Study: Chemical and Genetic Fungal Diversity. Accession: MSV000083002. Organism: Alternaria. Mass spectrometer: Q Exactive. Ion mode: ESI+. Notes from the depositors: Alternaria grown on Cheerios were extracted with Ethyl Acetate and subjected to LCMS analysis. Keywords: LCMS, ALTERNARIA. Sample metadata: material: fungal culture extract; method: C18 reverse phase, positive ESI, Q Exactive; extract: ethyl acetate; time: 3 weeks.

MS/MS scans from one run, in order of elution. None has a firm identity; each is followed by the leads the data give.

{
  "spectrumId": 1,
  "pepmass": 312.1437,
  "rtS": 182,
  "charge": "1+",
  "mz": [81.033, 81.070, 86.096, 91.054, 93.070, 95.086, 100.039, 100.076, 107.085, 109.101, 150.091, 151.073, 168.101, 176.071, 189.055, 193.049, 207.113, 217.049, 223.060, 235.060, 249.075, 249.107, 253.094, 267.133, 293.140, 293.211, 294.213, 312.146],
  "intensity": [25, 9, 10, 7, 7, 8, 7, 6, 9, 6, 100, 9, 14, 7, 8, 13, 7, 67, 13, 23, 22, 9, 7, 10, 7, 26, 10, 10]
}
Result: Tentative composition C15H22NO6+.
Annotated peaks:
  81.033: C5H5O+
  81.070: C6H9+
  86.096: C5H12N+
  91.054: C7H7+
  93.070: C7H9+
  95.086: C7H11+
  100.039: C4H6NO2+
  100.076: C5H10NO+
  107.085: C8H11+
  109.101: C8H13+
  150.091: C9H12NO+ (C6H10O5 lost)
  168.101: C9H14NO2+ (C6H8O4 lost)
  176.071: C10H10NO2+ (C5H12O4 lost)
  193.049: C10H9O4+ (C5H13NO2 lost)
  217.049: C12H9O4+ (C3H13NO2 lost)
  223.060: C11H11O5+ (C4H11NO lost)
  235.060: C12H11O5+ (C3H11NO lost)
  249.075: C13H13O5+ (C2H9NO lost)
  312.146: C15H22NO6+ precursor

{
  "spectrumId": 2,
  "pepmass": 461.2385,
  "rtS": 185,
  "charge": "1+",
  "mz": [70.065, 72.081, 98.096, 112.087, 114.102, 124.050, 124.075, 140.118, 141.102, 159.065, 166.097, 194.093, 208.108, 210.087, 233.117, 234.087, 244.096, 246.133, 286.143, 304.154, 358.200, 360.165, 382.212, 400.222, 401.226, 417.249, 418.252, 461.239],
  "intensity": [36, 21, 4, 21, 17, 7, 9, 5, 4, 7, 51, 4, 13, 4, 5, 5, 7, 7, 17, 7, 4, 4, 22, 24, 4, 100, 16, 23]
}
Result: C23H33N4O6+; most likely C23H32N4O6 as [M+H]+. No structure assigned.
Annotated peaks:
  70.065: C4H8N+
  72.081: C4H10N+
  98.096: C6H12N+
  112.087: C5H10N3+
  114.102: C5H12N3+
  124.050: C5H6N3O+
  124.075: C7H10NO+
  140.118: C7H14N3+
  141.102: C7H13N2O+
  159.065: C7H11O4+
  166.097: C8H12N3O+
  208.108: C10H14N3O2+
  233.117: C14H17O3+
  234.087: C11H12N3O3+
  244.096: C14H14NO3+
  246.133: C11H20NO5+
  286.143: C17H20NO3+ (C6H13N3O3 lost)
  304.154: C17H22NO4+ (C6H11N3O2 lost)
  382.212: C22H28N3O3+ (CH5NO3 lost)
  400.222: C22H30N3O4+ (CH3NO2 lost)
  417.249: C22H33N4O4+ (CO2 lost)
  461.239: C23H33N4O6+ precursor

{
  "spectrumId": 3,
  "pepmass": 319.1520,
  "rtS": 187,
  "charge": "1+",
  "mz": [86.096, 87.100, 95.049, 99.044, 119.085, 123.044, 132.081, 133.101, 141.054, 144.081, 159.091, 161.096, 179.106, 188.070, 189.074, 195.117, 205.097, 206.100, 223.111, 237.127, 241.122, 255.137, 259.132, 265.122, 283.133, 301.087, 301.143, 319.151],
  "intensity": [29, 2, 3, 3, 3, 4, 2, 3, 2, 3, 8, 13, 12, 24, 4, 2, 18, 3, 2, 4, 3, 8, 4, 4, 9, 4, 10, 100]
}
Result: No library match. No confident formula. Small ions: 159.091 C10H11N2+, 144.081 C10H10N+, 141.054 C7H9O3+, 133.101 C10H13+, 132.081 C9H10N+, 123.044 C7H7O2+, 119.085 C9H11+, 99.044 C5H7O2+, 95.049 C6H7O+, 86.096 C5H12N+. Commonly read as 159.091 (tryptophan immonium), 86.096 (leucine or isoleucine immonium), though other structures fit.

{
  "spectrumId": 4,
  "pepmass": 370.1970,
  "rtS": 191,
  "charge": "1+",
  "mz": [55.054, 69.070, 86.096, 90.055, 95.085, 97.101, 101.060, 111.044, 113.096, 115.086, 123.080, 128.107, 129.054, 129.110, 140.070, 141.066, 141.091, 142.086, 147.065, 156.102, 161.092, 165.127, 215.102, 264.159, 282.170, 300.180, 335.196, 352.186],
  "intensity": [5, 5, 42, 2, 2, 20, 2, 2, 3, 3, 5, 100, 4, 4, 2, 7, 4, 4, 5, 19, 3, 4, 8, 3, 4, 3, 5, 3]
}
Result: C17H28N3O6+; most likely C17H27N3O6 as [M+H]+. No structure assigned.
Annotated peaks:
  55.054: C4H7+
  69.070: C5H9+
  86.096: C5H12N+
  97.101: C7H13+
  123.080: C8H11O+
  128.107: C7H14NO+
  129.054: C6H9O3+
  141.066: C6H9N2O2+
  147.065: C6H11O4+
  156.102: C8H14NO2+
  165.127: C11H17O+
  215.102: C9H15N2O4+ (C8H13NO2 lost)

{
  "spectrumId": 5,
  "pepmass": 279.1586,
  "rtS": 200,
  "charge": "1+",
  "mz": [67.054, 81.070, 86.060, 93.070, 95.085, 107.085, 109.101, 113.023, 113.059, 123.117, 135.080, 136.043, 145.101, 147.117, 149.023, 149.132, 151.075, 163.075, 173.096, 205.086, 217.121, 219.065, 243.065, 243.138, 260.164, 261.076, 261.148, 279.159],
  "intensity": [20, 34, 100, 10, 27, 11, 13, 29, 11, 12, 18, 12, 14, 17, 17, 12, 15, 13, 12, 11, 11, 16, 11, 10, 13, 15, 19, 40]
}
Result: C16H23O4+; most likely C16H22O4 as [M+H]+. No structure assigned.
Annotated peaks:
  67.054: C5H7+
  81.070: C6H9+ (C10H14O4 lost)
  93.070: C7H9+ (C9H14O4 lost)
  95.085: C7H11+ (C9H12O4 lost)
  107.085: C8H11+ (C8H12O4 lost)
  109.101: C8H13+ (C8H10O4 lost)
  113.023: C5H5O3+ (C11H18O lost)
  113.059: C6H9O2+ (C10H14O2 lost)
  123.117: C9H15+ (C7H8O4 lost)
  135.080: C9H11O+ (C7H12O3 lost)
  145.101: C11H13+ (C5H10O4 lost)
  147.117: C11H15+ (C5H8O4 lost)
  149.023: C8H5O3+ (C8H18O lost)
  149.132: C11H17+ (C5H6O4 lost)
  151.075: C9H11O2+ (C7H12O2 lost)
  163.075: C10H11O2+ (C6H12O2 lost)
  173.096: C12H13O+ (C4H10O3 lost)
  205.086: C12H13O3+ (C4H10O lost)
  217.121: C14H17O2+ (C2H6O2 lost)
  243.138: C16H19O2+ (2 H2O lost)
  261.148: C16H21O3+ (H2O lost)
  279.159: C16H23O4+ precursor

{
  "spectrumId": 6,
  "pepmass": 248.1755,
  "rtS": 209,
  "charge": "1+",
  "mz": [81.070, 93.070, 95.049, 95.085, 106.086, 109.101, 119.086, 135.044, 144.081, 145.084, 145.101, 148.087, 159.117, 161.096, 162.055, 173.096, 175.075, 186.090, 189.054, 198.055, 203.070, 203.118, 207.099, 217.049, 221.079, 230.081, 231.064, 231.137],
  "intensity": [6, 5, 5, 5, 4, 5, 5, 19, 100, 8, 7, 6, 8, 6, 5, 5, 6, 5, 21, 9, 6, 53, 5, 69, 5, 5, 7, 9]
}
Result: [M+NH4]+ of C14H18N2O; a weak lead is tryptamine-C4:0, CCCC(=O)NCCc1c[nH]c2ccccc12 or something close to it.
Annotated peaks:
  81.070: C6H9+ (C8H13N3O lost)
  93.070: C7H9+ (C7H13N3O lost)
  95.049: C6H7O+ (C8H15N3 lost)
  95.085: C7H11+ (C7H11N3O lost)
  109.101: C8H13+ (C6H9N3O lost)
  119.086: C9H11+ (C5H11N3O lost)
  144.081: C10H10N+ (C4H12N2O lost)
  145.101: C11H13+ (C3H9N3O lost)
  148.087: C8H10N3+ (C6H12O lost)
  159.117: C12H15+ (C2H7N3O lost)
  161.096: C11H13O+ (C3H9N3 lost)
  173.096: C12H13O+ (C2H9N3 lost)
  203.118: C12H15N2O+ (C2H7N lost)

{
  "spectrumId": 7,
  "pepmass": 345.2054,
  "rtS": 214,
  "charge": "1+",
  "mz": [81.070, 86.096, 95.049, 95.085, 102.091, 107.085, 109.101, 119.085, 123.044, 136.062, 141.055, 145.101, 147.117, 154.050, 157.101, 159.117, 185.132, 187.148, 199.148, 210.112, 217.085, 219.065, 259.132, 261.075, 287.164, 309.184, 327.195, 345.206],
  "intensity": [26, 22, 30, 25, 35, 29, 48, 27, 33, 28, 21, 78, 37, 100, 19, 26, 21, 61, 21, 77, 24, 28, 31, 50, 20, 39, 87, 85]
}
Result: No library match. No confident formula. Precursor loses H2O to 327.195, 2 H2O to 309.184, C6H10O4 to 199.148. Small ions: 159.117 C12H15+, 157.101 C12H13+, 147.117 C11H15+, 145.101 C11H13+, 141.055 C7H9O3+, 136.062 C5H6N5+, 123.044 C7H7O2+, 119.085 C9H11+, 109.101 C8H13+, 107.085 C8H11+, 102.091 C5H12NO+, 95.085 C7H11+, 95.049 C6H7O+, 86.096 C5H12N+, 81.070 C6H9+. Commonly read as 136.062 (protonated adenine), 86.096 (leucine or isoleucine immonium), though other structures fit.

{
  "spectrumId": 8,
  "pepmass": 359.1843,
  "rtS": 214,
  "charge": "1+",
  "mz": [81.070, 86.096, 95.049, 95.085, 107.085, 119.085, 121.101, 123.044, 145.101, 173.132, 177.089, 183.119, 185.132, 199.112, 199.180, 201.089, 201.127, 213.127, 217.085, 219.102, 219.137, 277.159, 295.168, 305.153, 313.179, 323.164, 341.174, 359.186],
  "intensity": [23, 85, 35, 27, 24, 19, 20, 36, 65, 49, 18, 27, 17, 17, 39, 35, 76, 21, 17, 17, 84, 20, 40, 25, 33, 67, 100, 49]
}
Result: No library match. No confident formula. Precursor loses H2O to 341.174, 2 H2O to 323.164, CH2O2 to 313.179, CH2O2 + H2O to 295.168. Small ions: 173.132 C13H17+, 145.101 C11H13+, 123.044 C7H7O2+, 119.085 C9H11+, 107.085 C8H11+, 95.085 C7H11+, 95.049 C6H7O+, 86.096 C5H12N+, 81.070 C6H9+. Commonly read as 86.096 (leucine or isoleucine immonium), though other structures fit.

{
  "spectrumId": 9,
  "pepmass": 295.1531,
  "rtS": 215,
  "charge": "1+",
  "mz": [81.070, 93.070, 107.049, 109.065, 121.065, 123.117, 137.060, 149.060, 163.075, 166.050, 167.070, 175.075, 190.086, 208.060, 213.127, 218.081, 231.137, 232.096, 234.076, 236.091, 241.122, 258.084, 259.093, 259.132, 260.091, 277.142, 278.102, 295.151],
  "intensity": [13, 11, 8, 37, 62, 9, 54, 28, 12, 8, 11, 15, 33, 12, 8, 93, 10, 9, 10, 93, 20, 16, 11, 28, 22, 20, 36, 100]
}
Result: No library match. No confident formula. Precursor loses H2O to 277.142, 2 H2O to 259.132, 3 H2O to 241.122, CH2O2 + H2O to 231.137. Small ions: 137.060 C8H9O2+, 123.117 C9H15+, 121.065 C8H9O+, 109.065 C7H9O+, 107.049 C7H7O+, 93.070 C7H9+, 81.070 C6H9+.

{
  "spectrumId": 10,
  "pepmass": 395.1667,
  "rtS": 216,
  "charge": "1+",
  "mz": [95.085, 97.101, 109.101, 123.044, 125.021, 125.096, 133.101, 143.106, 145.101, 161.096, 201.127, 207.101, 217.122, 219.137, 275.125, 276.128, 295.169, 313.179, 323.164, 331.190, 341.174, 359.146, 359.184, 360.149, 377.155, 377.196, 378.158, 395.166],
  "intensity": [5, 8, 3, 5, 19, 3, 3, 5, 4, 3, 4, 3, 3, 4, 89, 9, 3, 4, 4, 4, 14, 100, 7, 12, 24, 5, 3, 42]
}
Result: C18H28NaO8+; most likely C18H28O8 as [M+Na]+. No structure assigned.
Annotated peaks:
  95.085: C7H11+
  97.101: C7H13+
  123.044: C7H7O2+
  125.021: C4H6NaO3+
  143.106: C8H15O2+
  275.125: C14H20NaO4+ (C4H8O4 lost)
  377.155: C18H26NaO7+ (H2O lost)
  395.166: C18H28NaO8+ precursor

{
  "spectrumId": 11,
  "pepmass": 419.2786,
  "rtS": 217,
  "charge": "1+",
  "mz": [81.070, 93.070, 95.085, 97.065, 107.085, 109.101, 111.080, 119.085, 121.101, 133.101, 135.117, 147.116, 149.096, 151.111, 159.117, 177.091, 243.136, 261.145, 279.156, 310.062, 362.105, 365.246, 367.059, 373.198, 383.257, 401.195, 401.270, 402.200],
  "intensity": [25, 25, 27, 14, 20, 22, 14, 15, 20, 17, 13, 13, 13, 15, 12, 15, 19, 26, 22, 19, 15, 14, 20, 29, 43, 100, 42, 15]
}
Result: Composition C25H39O5+; not identified further. A better scan would help confirm this.
Annotated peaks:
  81.070: C6H9+
  93.070: C7H9+
  95.085: C7H11+
  97.065: C6H9O+
  107.085: C8H11+
  109.101: C8H13+
  111.080: C7H11O+
  119.085: C9H11+
  133.101: C10H13+
  135.117: C10H15+
  147.116: C11H15+
  149.096: C10H13O+
  151.111: C10H15O+
  159.117: C12H15+
  177.091: C11H13O2+
  365.246: C25H33O2+ (3 H2O lost)
  383.257: C25H35O3+ (2 H2O lost)

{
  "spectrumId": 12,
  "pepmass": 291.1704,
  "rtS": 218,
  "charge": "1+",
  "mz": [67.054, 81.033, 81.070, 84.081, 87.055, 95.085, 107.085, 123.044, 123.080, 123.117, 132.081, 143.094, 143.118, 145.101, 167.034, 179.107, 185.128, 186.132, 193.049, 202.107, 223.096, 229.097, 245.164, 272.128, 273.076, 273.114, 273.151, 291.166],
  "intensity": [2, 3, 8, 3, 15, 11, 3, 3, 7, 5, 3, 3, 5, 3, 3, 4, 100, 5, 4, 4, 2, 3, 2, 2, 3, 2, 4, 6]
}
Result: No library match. Formula candidates: C16H23N2O3+ (score 0.50, explains 77%). The first would be C16H22N2O3 as [M+H]+. Under C16H23N2O3+: peaks explained: 185.128 C9H17N2O2+, 143.118 C7H15N2O+, 123.117 C9H15+, 123.080 C8H11O+, 95.085 C7H11+, 87.055 C3H7N2O+, 81.070 C6H9+.

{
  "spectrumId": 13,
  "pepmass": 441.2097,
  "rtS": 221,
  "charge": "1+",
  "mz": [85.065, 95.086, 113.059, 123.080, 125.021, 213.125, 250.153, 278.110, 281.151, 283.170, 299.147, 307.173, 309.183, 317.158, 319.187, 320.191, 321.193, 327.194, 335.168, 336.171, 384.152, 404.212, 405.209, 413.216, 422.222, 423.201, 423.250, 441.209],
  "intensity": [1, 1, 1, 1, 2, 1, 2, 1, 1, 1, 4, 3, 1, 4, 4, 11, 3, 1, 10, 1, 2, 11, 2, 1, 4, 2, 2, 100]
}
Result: C21H30N4NaO5+; most likely C21H30N4O5 as [M+Na]+. No structure assigned. Class: Carboxylic acids and derivatives.
Annotated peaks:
  85.065: C5H9O+
  95.086: C7H11+
  113.059: C6H9O2+
  123.080: C8H11O+
  125.021: C4H6NaO3+
  213.125: C13H18NaO+
  250.153: C11H21N3NaO2+ (C10H9NO3 lost)
  278.110: C11H17N3NaO4+ (C10H13NO lost)
  281.151: C17H22NaO2+ (C4H8N4O3 lost)
  299.147: C14H20N4NaO2+ (C7H10O3 lost)
  307.173: C13H24N4NaO3+ (C8H6O2 lost)
  317.158: C14H22N4NaO3+ (C7H8O2 lost)
  319.187: C17H28NaO4+ (C4H2N4O lost)
  335.168: C14H24N4NaO4+ (C7H6O lost)
  384.152: C18H23N3NaO5+ (C3H7N lost)
  413.216: C20H30N4NaO4+ (CO lost)
  423.201: C21H28N4NaO4+ (H2O lost)
  441.209: C21H30N4NaO5+ precursor

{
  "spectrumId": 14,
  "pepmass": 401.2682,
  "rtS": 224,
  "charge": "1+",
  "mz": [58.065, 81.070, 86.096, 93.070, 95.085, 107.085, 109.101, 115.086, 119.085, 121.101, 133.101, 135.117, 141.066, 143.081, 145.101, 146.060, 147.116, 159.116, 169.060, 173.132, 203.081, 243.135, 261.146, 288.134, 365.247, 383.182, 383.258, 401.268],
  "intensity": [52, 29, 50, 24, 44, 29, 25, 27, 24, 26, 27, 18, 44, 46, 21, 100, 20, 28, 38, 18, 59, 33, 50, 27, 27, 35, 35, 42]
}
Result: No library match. No confident formula. Precursor loses H2O to 383.258, 2 H2O to 365.247. Small ions: 173.132 C13H17+, 169.060 C7H9N2O3+, 159.116 C12H15+, 147.116 C11H15+, 145.101 C11H13+, 143.081 C6H11N2O2+, 141.066 C6H9N2O2+, 135.117 C10H15+, 133.101 C10H13+, 119.085 C9H11+, 115.086 C5H11N2O+, 109.101 C8H13+, 107.085 C8H11+, 95.085 C7H11+, 93.070 C7H9+, 86.096 C5H12N+, 81.070 C6H9+, 58.065 C3H8N+. Commonly read as 86.096 (leucine or isoleucine immonium), though other structures fit.

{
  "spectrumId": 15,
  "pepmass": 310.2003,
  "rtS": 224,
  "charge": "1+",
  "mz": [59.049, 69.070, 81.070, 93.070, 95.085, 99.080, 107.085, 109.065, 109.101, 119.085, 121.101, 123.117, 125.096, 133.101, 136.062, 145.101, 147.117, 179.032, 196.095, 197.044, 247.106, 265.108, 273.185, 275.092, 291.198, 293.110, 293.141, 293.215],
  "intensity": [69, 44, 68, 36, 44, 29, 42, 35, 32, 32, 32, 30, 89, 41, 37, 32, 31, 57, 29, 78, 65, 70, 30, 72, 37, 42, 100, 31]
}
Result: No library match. No confident formula. Small ions: 147.117 C11H15+, 145.101 C11H13+, 136.062 C5H6N5+, 133.101 C10H13+, 125.096 C8H13O+, 123.117 C9H15+, 119.085 C9H11+, 109.101 C8H13+, 109.065 C7H9O+, 107.085 C8H11+, 99.080 C6H11O+, 95.085 C7H11+, 93.070 C7H9+, 81.070 C6H9+, 69.070 C5H9+, 59.049 C3H7O+. Commonly read as 136.062 (protonated adenine), though other structures fit.

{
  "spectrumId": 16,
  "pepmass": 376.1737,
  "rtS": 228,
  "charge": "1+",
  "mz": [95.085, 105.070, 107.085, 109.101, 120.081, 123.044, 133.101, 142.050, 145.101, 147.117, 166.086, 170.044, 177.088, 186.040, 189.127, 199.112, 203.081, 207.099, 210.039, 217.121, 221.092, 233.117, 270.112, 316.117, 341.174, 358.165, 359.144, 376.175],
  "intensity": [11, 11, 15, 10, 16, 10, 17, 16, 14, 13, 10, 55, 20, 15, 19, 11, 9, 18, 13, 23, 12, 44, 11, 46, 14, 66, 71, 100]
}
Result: C20H26NO6+; most likely C20H25NO6 as [M+H]+. No structure assigned.
Annotated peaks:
  95.085: C7H11+
  105.070: C8H9+
  107.085: C8H11+
  109.101: C8H13+
  120.081: C8H10N+
  123.044: C7H7O2+
  133.101: C10H13+
  142.050: C6H8NO3+
  145.101: C11H13+
  147.117: C11H15+
  166.086: C9H12NO2+
  170.044: C7H8NO4+
  186.040: C7H8NO5+ (C13H18O lost)
  189.127: C13H17O+ (C7H9NO5 lost)
  199.112: C14H15O+ (C6H11NO5 lost)
  210.039: C9H8NO5+ (C11H18O lost)
  217.121: C14H17O2+ (C6H9NO4 lost)
  233.117: C14H17O3+ (C6H9NO3 lost)
  270.112: C16H16NO3+ (C4H10O3 lost)
  316.117: C17H18NO5+ (C3H8O lost)
  358.165: C20H24NO5+ (H2O lost)
  376.175: C20H26NO6+ precursor

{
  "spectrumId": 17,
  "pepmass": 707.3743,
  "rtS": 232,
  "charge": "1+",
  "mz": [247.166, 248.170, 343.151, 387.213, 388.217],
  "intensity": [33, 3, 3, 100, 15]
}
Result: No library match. Formula candidates: C39H56NaO10+ (score 0.51, explains 93%). The first would be C39H56O10 as [M+Na]+. Under C39H56NaO10+: main product ions: 387.213 C21H32NaO5+, 247.166 C14H24NaO2+.

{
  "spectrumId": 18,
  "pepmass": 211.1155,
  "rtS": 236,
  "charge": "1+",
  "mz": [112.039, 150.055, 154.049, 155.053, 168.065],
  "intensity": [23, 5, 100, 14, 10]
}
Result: C11H16NO3+; most likely C11H15NO3 as [M+H]+. No structure assigned. The selected precursor is its M+1 isotope peak.

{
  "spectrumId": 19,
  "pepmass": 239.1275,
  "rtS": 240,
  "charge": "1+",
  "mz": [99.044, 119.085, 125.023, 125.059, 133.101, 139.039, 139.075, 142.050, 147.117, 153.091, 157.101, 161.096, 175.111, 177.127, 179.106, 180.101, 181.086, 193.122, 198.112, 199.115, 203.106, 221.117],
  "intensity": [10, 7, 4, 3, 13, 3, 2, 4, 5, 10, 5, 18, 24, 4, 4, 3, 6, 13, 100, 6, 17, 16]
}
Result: C13H19O4+; most likely C13H18O4 as [M+H]+. No structure assigned.
Annotated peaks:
  99.044: C5H7O2+ (C8H12O2 lost)
  119.085: C9H11+ (C4H8O4 lost)
  125.023: C6H5O3+ (C7H14O lost)
  133.101: C10H13+ (C3H6O4 lost)
  147.117: C11H15+ (C2H4O4 lost)
  153.091: C9H13O2+ (C4H6O2 lost)
  157.101: C12H13+ (CH6O4 lost)
  161.096: C11H13O+ (C2H6O3 lost)
  175.111: C12H15O+ (CH2O2 + H2O lost)
  177.127: C12H17O+ (CH2O3 lost)
  179.106: C11H15O2+ (C2H4O2 lost)
  181.086: C10H13O3+ (C3H6O lost)
  193.122: C12H17O2+ (CH2O2 lost)
  203.106: C13H15O2+ (2 H2O lost)
  221.117: C13H17O3+ (H2O lost)
